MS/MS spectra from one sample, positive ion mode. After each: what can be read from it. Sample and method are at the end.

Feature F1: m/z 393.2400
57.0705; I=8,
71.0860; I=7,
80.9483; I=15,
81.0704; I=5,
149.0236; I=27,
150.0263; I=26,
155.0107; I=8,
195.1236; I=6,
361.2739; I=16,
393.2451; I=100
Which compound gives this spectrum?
Small ions: 81.0704 C6H9+, 71.0860 C5H11+, 57.0705 C4H9+. Formula: undetermined. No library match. Eluted at 5.3 min.

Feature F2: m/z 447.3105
69.0703; I=9 C5H9+,
80.9480; I=4,
81.0700; I=10 C6H9+,
95.0855; I=80 C7H11+,
123.1172; I=9 C9H15+,
127.0757; I=5 C7H11O2+,
183.0414; I=4,
191.1064; I=6 C12H15O2+,
207.2108; I=10 C15H27+,
303.2312; I=100 C20H31O2+ (loss of C7H12O3)
Annotation?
Ion formula probably C27H43O5+. (p = 0.85). Eluted at 5.3 min.
Candidates for C27H42O5 [M+H]+, with the chance of each: CC(C)=CCCC(C)C1CCC(C)c2c1cc(C)c(OC1OC(C)C(O)C(O)C1C)c2O: 0.08; CC(C)CCCC(C)C1CCC2C(=CC(=O)OC3(C)CCC(O)CC3=O)C(=O)CCC21C: 0.04; none of these: 0.88

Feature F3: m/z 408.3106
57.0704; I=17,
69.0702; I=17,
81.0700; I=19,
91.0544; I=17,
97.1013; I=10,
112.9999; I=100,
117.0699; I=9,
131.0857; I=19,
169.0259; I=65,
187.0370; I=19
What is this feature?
Ion formula probably C24H42NO4+. Much of the strong signal is not assigned to this ion. Eluted at 5.3 min.

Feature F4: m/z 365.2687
57.0703; I=10 C4H9+,
73.0286; I=39 C3H5O2+,
73.0650; I=14 C4H9O+,
80.9480; I=17,
89.0597; I=42,
121.1011; I=11 C9H13+,
149.0960; I=28 C10H13O+,
151.0966; I=46 C6H15O4+,
163.1118; I=12 C11H15O+,
333.2419; I=100 C21H33O3+ (loss of CH4O)
Identity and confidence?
Ion C22H37O4+, likely [M+H]+ of C22H36O4; structure open. (p = 0.75). Eluted at 5.4 min.

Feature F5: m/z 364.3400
57.0704; I=34 C4H9+,
71.0859; I=30 C5H11+,
73.0287; I=51 C3H5O2+,
80.9480; I=24,
89.0598; I=92,
90.9767; I=17,
133.0860; I=17,
151.0966; I=100 C6H15O4+,
179.1430; I=84 C12H19O+ (loss of C8H27NO3),
180.1468; I=18
Annotation?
[M+NH4]+ of C20H42O4; a weak lead is 2-[2-(2-tetradecoxyethoxy)ethoxy]ethanol, CCCCCCCCCCCCCCOCCOCCOCCO or something close to it. (p = 0.67). Eluted at 5.4 min.
Candidates for C20H42O4 [M+NH4]+, with the chance of each: 2-[2-(2-tetradecoxyethoxy)ethoxy]ethanol, CCCCCCCCCCCCCCOCCOCCOCCO: 0.67; none of these: 0.33

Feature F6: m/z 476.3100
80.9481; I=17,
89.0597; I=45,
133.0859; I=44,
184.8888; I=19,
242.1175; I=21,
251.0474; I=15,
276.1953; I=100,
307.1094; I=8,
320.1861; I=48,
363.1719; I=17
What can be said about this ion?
Small ions: 133.0859 C6H13O3+, 89.0597 C4H9O2+. Formula: undetermined. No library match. Eluted at 5.6 min.

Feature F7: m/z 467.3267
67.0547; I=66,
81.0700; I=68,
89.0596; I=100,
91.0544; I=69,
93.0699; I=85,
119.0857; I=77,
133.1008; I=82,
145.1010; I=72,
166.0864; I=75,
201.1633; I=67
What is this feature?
Small ions: 145.1010 C11H13+, 133.1008 C10H13+, 119.0857 C9H11+, 93.0699 C7H9+, 91.0544 C7H7+, 89.0596 C4H9O2+, 81.0700 C6H9+, 67.0547 C5H7+. Formula: undetermined. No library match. Eluted at 5.6 min.

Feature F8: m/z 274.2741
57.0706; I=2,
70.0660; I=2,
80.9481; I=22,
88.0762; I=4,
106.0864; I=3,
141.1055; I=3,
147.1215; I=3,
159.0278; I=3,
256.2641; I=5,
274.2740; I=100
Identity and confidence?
Ion formula C16H36NO2+; adduct and structure open. Eluted at 5.8 min.

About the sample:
Source given for the study: environmental samples
Acquired on: Q Exactive
Preparation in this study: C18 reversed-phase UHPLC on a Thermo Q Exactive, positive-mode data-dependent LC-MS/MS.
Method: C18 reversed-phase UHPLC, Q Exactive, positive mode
Project: EMP 500 Metabolomics
